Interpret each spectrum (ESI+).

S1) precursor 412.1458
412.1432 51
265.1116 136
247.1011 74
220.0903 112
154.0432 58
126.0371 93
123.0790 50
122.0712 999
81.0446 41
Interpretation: By mass alone: 122.0712 C6H8N3+. Formula candidates: C20H22N5O3S+, score 0.09. tR 4.1 min.

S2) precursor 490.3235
177.1122 108 C8H17O4+
133.0859 547
131.0703 47 C6H11O3+
89.0596 999 C4H9O2+
87.0440 207 C4H7O2+
Interpretation: Likely COCCOCCOCCOCCOCCOCCOCCOCCOCCOCCO (C21H44O11, [M+NH4]+). Class: Organooxygen compounds. Estimated probability 0.72. tR 4.1 min.
Chance of each structure for C21H44O11 [M+NH4]+: COCCOCCOCCOCCOCCOCCOCCOCCOCCOCCO: 0.72 | none of these: 0.28

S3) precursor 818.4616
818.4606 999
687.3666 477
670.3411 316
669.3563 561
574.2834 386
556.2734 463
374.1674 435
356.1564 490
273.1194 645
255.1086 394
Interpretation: Unknown. tR 4.1 min.

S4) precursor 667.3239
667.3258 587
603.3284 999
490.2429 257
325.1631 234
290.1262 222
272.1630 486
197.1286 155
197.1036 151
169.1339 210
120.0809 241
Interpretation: By mass alone: 169.1339 C9H17N2O+, 120.0809 C8H10N+. tR 4.2 min.

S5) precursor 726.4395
621.4090 364 C29H57N4O10+
613.3681 570
603.3989 237
421.2900 286
409.2533 253
391.2422 340
308.2029 763
211.1479 662 C16H19+
183.1524 999
86.0976 519
Interpretation: Ion formula probably C34H60N7O10+. Estimated probability 0.53. tR 4.2 min.

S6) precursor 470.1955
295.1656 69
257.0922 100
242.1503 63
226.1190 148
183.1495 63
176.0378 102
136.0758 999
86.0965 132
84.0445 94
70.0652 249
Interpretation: By mass alone: 136.0758 C8H10NO+, 86.0965 C5H12N+, 84.0445 C4H6NO+, 70.0652 C4H8N+. Formula candidates: C21H32N3O7S+, score 0.31. tR 4.2 min.

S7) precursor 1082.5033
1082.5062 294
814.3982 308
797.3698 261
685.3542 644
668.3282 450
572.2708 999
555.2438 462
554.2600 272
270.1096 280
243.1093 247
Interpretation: No confident match or formula. tR 4.2 min.

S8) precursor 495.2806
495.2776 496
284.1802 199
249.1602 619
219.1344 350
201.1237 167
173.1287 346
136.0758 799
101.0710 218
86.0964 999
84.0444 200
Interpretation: By mass alone: 173.1287 C8H17N2O2+, 136.0758 C8H10NO+, 101.0710 C4H9N2O+, 86.0964 C5H12N+, 84.0444 C4H6NO+. tR 4.2 min.

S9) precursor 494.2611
311.1717 201 C14H23N4O4+
283.1768 519 C13H23N4O3+
276.1346 177 C14H18N3O3+
216.0981 269 C8H14N3O4+
198.0874 306 C8H12N3O3+
173.1286 262 C8H17N2O2+
170.0925 177 C7H12N3O2+
101.0709 166 C4H9N2O+
86.0964 999 C5H12N+
84.0444 174 C4H6NO+
Interpretation: Ion formula probably C23H36N5O7+. Another ion of the same compound would help confirm this. Estimated probability 0.56. tR 4.2 min.

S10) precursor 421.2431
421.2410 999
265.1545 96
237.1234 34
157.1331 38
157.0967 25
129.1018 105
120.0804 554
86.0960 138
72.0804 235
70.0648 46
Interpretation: By mass alone: 120.0804 C8H10N+, 86.0960 C5H12N+, 72.0804 C4H10N+, 70.0648 C4H8N+. tR 4.2 min.

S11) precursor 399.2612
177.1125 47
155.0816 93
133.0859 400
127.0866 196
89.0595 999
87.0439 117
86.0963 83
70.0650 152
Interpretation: Formula candidates: C19H35N4O5+, score 0.84. The first would be C19H34N4O5 as [M+H]+. Under C19H35N4O5+: main product ions: 155.0816 C7H11N2O2+, 127.0866 C6H11N2O+, 87.0439 C4H7O2+, 86.0963 C5H12N+, 70.0650 C4H8N+. tR 4.2 min.

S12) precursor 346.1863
286.1653 385 C14H24NO5+ loss of C2H4O2
153.0910 88 C9H13O2+
125.0961 62 C8H13O+
111.0803 58 C7H11O+
107.0855 92 C8H11+
99.0440 118 C5H7O2+
98.0600 999 C5H8NO+
97.0647 137 C6H9O+
86.0963 142 C5H12N+
72.0807 103 C4H10N+
Interpretation: Likely formula C16H27NO7 ([M+H]+, ion C16H28NO7+). Estimated probability 0.81. tR 4.2 min.

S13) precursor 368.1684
368.1681 629 C16H27NNaO7+ (precursor)
308.1472 400 C14H23NNaO5+ loss of C2H4O2
286.1652 310 C14H24NO5+ loss of C2H3NaO2
264.1571 506 C13H23NNaO3+
136.0755 102 C8H10NO+
99.0437 119 C5H7O2+
98.0597 999 C5H8NO+
97.0645 120 C6H9O+
89.0594 287 C4H9O2+
70.0648 131 C4H8N+
Interpretation: Ion formula probably C16H27NNaO7+. Estimated probability 0.56. tR 4.2 min.

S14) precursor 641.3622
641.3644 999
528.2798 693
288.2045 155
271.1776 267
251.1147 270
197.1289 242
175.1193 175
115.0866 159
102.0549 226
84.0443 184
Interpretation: By mass alone: 115.0866 C5H11N2O+, 102.0549 C4H8NO2+, 84.0443 C4H6NO+. tR 4.3 min.

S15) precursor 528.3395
342.2389 46 C17H32N3O4+
316.1869 999 C14H26N3O5+
298.1766 41 C14H24N3O4+
219.1342 184 C9H19N2O4+
185.1651 94 C10H21N2O+
185.0923 281 C8H13N2O3+
183.1495 48 C10H19N2O+
157.0973 172 C7H13N2O2+
86.0965 132 C5H12N+
Interpretation: Ion formula probably C25H46N5O7+. Estimated probability 0.66. tR 4.3 min.

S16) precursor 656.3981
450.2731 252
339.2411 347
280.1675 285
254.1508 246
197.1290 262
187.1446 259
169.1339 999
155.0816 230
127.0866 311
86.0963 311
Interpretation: By mass alone: 169.1339 C9H17N2O+, 155.0816 C7H11N2O2+, 127.0866 C6H11N2O+, 86.0963 C5H12N+. tR 4.3 min.

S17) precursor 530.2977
296.1976 448 C15H26N3O3+
219.1486 245 C13H19N2O+
217.1339 220 C13H17N2O+
197.1285 958 C10H17N2O2+
169.1336 999 C9H17N2O+
120.0807 274 C8H10N+
103.0388 314 C4H7O3+
89.0595 174
86.0962 198 C5H12N+
72.0806 448 C4H10N+
Interpretation: Ion formula probably C27H40N5O6+. Estimated probability 0.52. tR 4.3 min.

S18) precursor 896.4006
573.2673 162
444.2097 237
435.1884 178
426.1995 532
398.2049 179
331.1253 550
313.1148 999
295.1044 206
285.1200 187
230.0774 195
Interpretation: No annotation. tR 4.3 min.

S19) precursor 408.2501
295.1657 119 C15H23N2O4+
277.1551 57 C15H21N2O3+
249.1600 372 C14H21N2O2+
215.1393 46 C10H19N2O3+
166.0865 50 C9H12NO2+
136.0758 999 C8H10NO+
120.0809 57 C8H10N+
86.0965 668 C5H12N+
Interpretation: Tentatively Tyr-Leu-Ile, CCC(C)C(NC(=O)C(CC(C)C)NC(=O)C(N)Cc1ccc(O)cc1)C(=O)O or a related isomer (C21H33N3O5, [M+H]+). Estimated probability 0.52. tR 4.3 min.
Chance of each structure for C21H33N3O5 [M+H]+: Tyr-Leu-Leu, CC(C)CC(NC(=O)C(CC(C)C)NC(=O)C(N)Cc1ccc(O)cc1)C(=O)O: 0.04 | Tyr-Leu-Ile, CCC(C)C(NC(=O)C(CC(C)C)NC(=O)C(N)Cc1ccc(O)cc1)C(=O)O: 0.04 | Neurotensin 11-13, CCC(C)C(NC(=O)C(N)Cc1ccc(O)cc1)C(=O)NC(CC(C)C)C(=O)O: 0.03 | Leu-Tyr-Ile, CCC(C)C(NC(=O)C(Cc1ccc(O)cc1)NC(=O)C(N)CC(C)C)C(=O)O: 0.03 | none of these: 0.86

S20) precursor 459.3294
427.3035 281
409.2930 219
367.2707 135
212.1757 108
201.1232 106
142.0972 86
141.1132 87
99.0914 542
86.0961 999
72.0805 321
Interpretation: Mass differences fit CH4O to 427.3035. By mass alone: 142.0972 C6H12N3O+, 141.1132 C6H13N4+, 99.0914 C5H11N2+, 86.0961 C5H12N+, 72.0805 C4H10N+. Formula candidates: C21H43N6O5+, score 0.22. tR 4.3 min.

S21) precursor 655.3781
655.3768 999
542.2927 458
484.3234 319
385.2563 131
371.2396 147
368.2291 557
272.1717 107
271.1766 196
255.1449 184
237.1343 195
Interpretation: Unknown. tR 4.4 min.

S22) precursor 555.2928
555.2897 293 C28H39N6O6+ (precursor)
401.2190 176 C21H29N4O4+
351.2029 585 C17H27N4O4+
323.2083 667 C16H27N4O3+
252.1348 220 C12H18N3O3+
197.1287 295 C10H17N2O2+
169.1338 999 C9H17N2O+
155.0816 774 C7H11N2O2+
127.0867 340 C6H11N2O+
72.0808 176 C4H10N+
Interpretation: Ion formula probably C28H39N6O6+. Estimated probability 0.54. tR 4.4 min.

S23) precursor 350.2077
191.1180 270 C11H15N2O+
130.0649 811 C9H8N+
120.0806 999 C8H10N+
86.0962 68 C5H12N+
Interpretation: Tentatively Ala-Phe-Ile, CCC(C)C(NC(=O)C(Cc1ccccc1)NC(=O)C(C)N)C(=O)O or a related isomer (C18H27N3O4, [M+H]+). Estimated probability 0.51. tR 4.4 min.

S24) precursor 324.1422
324.1419 999 C14H23NNaO6+ (precursor)
264.1208 680 C12H19NNaO4+ loss of C2H4O2
242.1389 892 C12H20NO4+ loss of C2H3NaO2
224.1284 308 C12H18NO3+
206.1177 218 C12H16NO2+
178.1228 373 C11H16NO+
166.0841 285 C7H13NNaO2+
126.0914 783 C7H12NO+
99.0440 404 C5H7O2+
98.0600 834 C5H8NO+
Interpretation: Ion formula probably C14H23NNaO6+. Estimated probability 0.65. tR 4.4 min.

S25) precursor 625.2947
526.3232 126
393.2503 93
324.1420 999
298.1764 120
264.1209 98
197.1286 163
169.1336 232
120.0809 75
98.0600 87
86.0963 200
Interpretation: By mass alone: 169.1336 C9H17N2O+, 120.0809 C8H10N+, 98.0600 C5H8NO+, 86.0963 C5H12N+. tR 4.4 min.

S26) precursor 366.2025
201.1240 48 C9H17N2O3+
173.1289 999 C8H17N2O2+
166.0867 99 C9H12NO2+
128.1071 47 C7H14NO+
120.0809 165 C8H10N+
87.0553 110 C3H7N2O+
86.0964 319 C5H12N+
Interpretation: Tentatively Ser-Leu-Phe, CC(C)CC(NC(=O)C(N)CO)C(=O)NC(Cc1ccccc1)C(=O)O or a related isomer (C18H27N3O5, [M+H]+). Estimated probability 0.53. tR 4.4 min.
Chance of each structure for C18H27N3O5 [M+H]+: Ser-Leu-Phe, CC(C)CC(NC(=O)C(N)CO)C(=O)NC(Cc1ccccc1)C(=O)O: 0.26 | Ser-Ile-Phe, CCC(C)C(NC(=O)C(N)CO)C(=O)NC(Cc1ccccc1)C(=O)O: 0.07 | none of these: 0.67

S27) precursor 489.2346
489.2341 88 C24H33N4O7+ (precursor)
353.2184 154 C17H29N4O4+
220.0972 289 C12H14NO3+
217.2027 57 C10H25N4O+
127.0867 67 C6H11N2O+
89.1074 302 C4H13N2+ from *NCCCCN
89.0598 100
86.0965 100 C5H12N+
84.0808 999 C5H10N+
72.0808 915 C4H10N+ from *CCCCN
Interpretation: Likely Cepaciachelin, NCCCCNC(=O)C(CCCCNC(=O)c1cccc(O)c1O)NC(=O)c1cccc(O)c1O (C24H32N4O7, [M+H]+). Estimated probability 0.72. tR 4.4 min.
Chance of each structure for C24H32N4O7 [M+H]+: Cepaciachelin, NCCCCNC(=O)C(CCCCNC(=O)c1cccc(O)c1O)NC(=O)c1cccc(O)c1O: 0.72 | none of these: 0.28

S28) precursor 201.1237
173.1289 102 C8H17N2O2+ loss of CO
128.1070 85 C7H14NO+ loss of C2H3NO2
87.0552 173 C3H7N2O+
86.0963 999 C5H12N+
60.0443 598 C2H6NO+
Interpretation: Likely formula C9H16N2O3 ([M+H]+, ion C9H17N2O3+). Estimated probability 0.87. tR 4.4 min.
Chance of each structure: CC(C)CC1N=C(O)C(CO)N=C1O as [M+H]+: 0.30 | Cyclo-(Ile-Ser), CCC(C)C1NC(=O)C(CO)NC1=O as [M+H]+: 0.14 | Serylleucine, CC(C)CC(NC(=O)C(N)CO)C(=O)O as [M+H-H2O]+: 0.05 | none of these: 0.51

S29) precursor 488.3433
286.1557 153
276.1348 215
259.1081 369
173.1286 195
159.0918 386
133.0860 616
127.0866 186
89.0597 999 C4H9O2+
86.0964 378
72.0807 219
Interpretation: Ion formula probably C22H50NO10+. This scan alone may not settle the call. Estimated probability 0.71. tR 4.4 min.

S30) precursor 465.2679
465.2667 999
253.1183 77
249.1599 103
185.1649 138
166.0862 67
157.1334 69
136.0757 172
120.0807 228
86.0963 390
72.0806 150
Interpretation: By mass alone: 157.1334 C8H17N2O+, 136.0757 C8H10NO+, 120.0807 C8H10N+, 86.0963 C5H12N+, 72.0806 C4H10N+. Formula candidates: C18H37N6O8+, score 0.22. tR 4.4 min.

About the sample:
Sample origin: Burkholderia
Instrument: Orbitrap ID-X
Study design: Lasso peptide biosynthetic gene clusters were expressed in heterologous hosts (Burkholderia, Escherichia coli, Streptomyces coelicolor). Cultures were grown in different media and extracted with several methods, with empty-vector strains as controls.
Method: Orbitrap ID-X LC-MS/MS
Extract: XAD resin
Genotype: empty vector control
Dataset: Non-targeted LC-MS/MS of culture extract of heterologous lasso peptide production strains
